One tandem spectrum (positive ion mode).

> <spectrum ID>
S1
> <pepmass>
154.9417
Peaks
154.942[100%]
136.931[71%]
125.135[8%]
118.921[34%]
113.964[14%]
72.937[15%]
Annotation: Likely inorganic or metal-containing ion. Elutes at 1.4 min.

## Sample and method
Organism: Camellia sinensis
Mass spectrometer: Thermo Q-Exactive Focus
Study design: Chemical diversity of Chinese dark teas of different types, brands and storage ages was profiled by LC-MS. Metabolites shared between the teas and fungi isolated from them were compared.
Material: dark tea leaves
Time: 2 years storage
Treatment: Pu-erh tea
Factory: Yunnan Menghai Tea Factory
Title: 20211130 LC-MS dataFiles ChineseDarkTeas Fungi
Tags: Chinese dark teas, fungi
MassIVE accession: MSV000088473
